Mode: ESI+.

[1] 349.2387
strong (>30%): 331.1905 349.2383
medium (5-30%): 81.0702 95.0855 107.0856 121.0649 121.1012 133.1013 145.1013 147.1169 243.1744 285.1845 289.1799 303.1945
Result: Ion formula C21H33O4+; adduct and structure open. RT = 3.0 min.
Assigned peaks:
m/z 81.0702 C6H9+
m/z 95.0855 C7H11+
m/z 107.0856 C8H11+
m/z 121.0649 C8H9O+
m/z 121.1012 C9H13+
m/z 133.1013 C10H13+
m/z 145.1013 C11H13+
m/z 147.1169 C11H15+
m/z 243.1744 C17H23O+
m/z 285.1845 C19H25O2+
m/z 289.1799 C18H25O3+
m/z 303.1945 C19H27O3+
m/z 349.2383 C21H33O4+ precursor

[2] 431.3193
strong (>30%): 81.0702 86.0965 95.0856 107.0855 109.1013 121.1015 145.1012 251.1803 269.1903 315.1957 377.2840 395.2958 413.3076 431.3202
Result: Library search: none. No confident formula. Mass differences fit H2O to 413.3076. Low-mass fragments fit 145.1012 C11H13+, 121.1015 C9H13+, 109.1013 C8H13+, 107.0855 C8H11+, 95.0856 C7H11+, 86.0965 C5H12N+, 81.0702 C6H9+. RT = 3.2 min

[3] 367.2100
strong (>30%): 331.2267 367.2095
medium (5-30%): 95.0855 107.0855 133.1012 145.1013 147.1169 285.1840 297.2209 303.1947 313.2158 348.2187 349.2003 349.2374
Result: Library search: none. No confident formula. Mass differences fit H2O to 349.2003, CH2O2 + H2O to 303.1947. Low-mass fragments fit 147.1169 C11H15+, 145.1013 C11H13+, 133.1012 C10H13+, 107.0855 C8H11+, 95.0855 C7H11+. RT = 3.0 min

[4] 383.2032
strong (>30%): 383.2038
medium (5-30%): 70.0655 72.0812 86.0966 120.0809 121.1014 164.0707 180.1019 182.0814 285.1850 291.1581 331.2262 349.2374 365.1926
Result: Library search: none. No confident formula. Mass differences fit H2O to 365.1926. Low-mass fragments fit 121.1014 C9H13+, 120.0809 C8H10N+, 86.0966 C5H12N+, 72.0812 C4H10N+, 70.0655 C4H8N+. RT = 2.8 min

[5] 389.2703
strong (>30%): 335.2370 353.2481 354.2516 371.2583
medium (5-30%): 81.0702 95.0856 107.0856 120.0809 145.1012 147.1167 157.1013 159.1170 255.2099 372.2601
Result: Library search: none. No confident formula. Mass differences fit 2 H2O to 353.2481. Low-mass fragments fit 159.1170 C12H15+, 157.1013 C12H13+, 147.1167 C11H15+, 145.1012 C11H13+, 120.0809 C8H10N+, 107.0856 C8H11+, 95.0856 C7H11+, 81.0702 C6H9+. RT = 3.1 min

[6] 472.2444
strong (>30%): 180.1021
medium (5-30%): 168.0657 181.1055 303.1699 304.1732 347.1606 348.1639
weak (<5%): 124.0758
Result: Best ion formula, uncertain: C25H34N3O6+. Another ion of the same compound would help confirm this. RT = 3.2 min.
Assigned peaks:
m/z 124.0758 C7H10NO+
m/z 168.0657 C8H10NO3+
m/z 180.1021 C10H14NO2+
m/z 303.1699 C17H23N2O3+
m/z 347.1606 C18H23N2O5+

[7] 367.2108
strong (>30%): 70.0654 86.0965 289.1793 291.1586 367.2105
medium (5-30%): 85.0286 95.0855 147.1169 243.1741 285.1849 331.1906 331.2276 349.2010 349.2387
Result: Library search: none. No confident formula. Mass differences fit H2O to 349.2010, 2 H2O to 331.1906. Low-mass fragments fit 147.1169 C11H15+, 95.0855 C7H11+, 86.0965 C5H12N+, 85.0286 C4H5O2+, 70.0654 C4H8N+. RT = 2.8 min

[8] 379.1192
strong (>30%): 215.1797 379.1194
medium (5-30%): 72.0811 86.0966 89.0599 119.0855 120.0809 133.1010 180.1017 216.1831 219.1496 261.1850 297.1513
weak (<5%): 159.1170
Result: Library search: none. No confident formula. Low-mass fragments fit 133.1010 C10H13+, 120.0809 C8H10N+, 119.0855 C9H11+, 89.0599 C4H9O2+, 86.0966 C5H12N+, 72.0811 C4H10N+. RT = 2.7 min

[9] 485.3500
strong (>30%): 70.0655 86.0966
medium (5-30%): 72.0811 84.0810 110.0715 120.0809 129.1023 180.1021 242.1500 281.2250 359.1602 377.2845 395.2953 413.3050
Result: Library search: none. No confident formula. Low-mass fragments fit 120.0809 C8H10N+, 86.0966 C5H12N+, 84.0810 C5H10N+, 72.0811 C4H10N+, 70.0655 C4H8N+. RT = 2.8 min

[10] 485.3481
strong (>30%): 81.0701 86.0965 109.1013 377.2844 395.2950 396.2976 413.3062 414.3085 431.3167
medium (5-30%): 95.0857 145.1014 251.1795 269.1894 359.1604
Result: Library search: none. No confident formula. Mass differences fit 3 H2O to 431.3167. Low-mass fragments fit 145.1014 C11H13+, 109.1013 C8H13+, 95.0857 C7H11+, 86.0965 C5H12N+, 81.0701 C6H9+. RT = 3.2 min

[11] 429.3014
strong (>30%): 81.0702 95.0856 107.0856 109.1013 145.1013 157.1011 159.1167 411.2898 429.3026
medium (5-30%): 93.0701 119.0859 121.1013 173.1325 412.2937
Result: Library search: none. No confident formula. Mass differences fit H2O to 411.2898. Low-mass fragments fit 173.1325 C13H17+, 159.1167 C12H15+, 157.1011 C12H13+, 145.1013 C11H13+, 121.1013 C9H13+, 119.0859 C9H11+, 109.1013 C8H13+, 107.0856 C8H11+, 95.0856 C7H11+, 93.0701 C7H9+, 81.0702 C6H9+. RT = 3.3 min

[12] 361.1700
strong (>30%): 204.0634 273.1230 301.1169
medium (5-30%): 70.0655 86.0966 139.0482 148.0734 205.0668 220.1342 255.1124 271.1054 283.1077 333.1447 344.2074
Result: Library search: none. No confident formula. Low-mass fragments fit 86.0966 C5H12N+, 70.0655 C4H8N+. RT = 2.8 min

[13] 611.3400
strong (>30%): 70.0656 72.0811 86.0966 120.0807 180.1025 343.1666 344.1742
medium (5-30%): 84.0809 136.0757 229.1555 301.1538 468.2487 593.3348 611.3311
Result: Best ion formula, uncertain: C33H47N4O7+. A better scan would help confirm this. RT = 3.2 min.
Assigned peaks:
m/z 70.0656 C4H8N+
m/z 72.0811 C4H10N+
m/z 84.0809 C5H10N+
m/z 86.0966 C5H12N+
m/z 120.0807 C8H10N+
m/z 136.0757 C8H10NO+
m/z 180.1025 C10H14NO2+
m/z 229.1555 C11H21N2O3+
m/z 301.1538 C17H21N2O3+
m/z 343.1666 C19H23N2O4+
m/z 344.1742 C22H22N3O+
m/z 468.2487 C26H34N3O5+
m/z 593.3348 C33H45N4O6+

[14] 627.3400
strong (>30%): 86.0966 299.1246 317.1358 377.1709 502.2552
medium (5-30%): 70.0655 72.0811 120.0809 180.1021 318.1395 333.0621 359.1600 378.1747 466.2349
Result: Likely formula C33H46N4O8 ([M+H]+, ion C33H47N4O8+). RT = 3.1 min.
Assigned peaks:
m/z 70.0655 C4H8N+
m/z 72.0811 C4H10N+
m/z 86.0966 C5H12N+
m/z 120.0809 C8H10N+
m/z 180.1021 C10H14NO2+
m/z 299.1246 C13H19N2O6+
m/z 317.1358 C13H21N2O7+
m/z 359.1600 C19H23N2O5+
m/z 377.1709 C19H25N2O6+
m/z 466.2349 C26H32N3O5+
m/z 502.2552 C26H36N3O7+

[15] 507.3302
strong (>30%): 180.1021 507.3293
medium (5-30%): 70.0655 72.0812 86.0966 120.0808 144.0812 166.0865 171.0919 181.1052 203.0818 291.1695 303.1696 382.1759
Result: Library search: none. No confident formula. Low-mass fragments fit 171.0919 C11H11N2+, 144.0812 C10H10N+, 120.0808 C8H10N+, 86.0966 C5H12N+, 72.0812 C4H10N+, 70.0655 C4H8N+. RT = 3.2 min

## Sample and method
Source: Rattus norvegicus
Mass spectrometer: Q Exactive
Preparation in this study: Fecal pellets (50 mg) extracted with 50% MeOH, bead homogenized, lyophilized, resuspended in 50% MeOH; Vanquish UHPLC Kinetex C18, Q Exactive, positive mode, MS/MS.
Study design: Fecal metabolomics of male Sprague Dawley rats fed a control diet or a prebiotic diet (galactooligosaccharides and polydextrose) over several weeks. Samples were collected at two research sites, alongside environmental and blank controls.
Material: feces
Data set: ONR RatStudy
Repository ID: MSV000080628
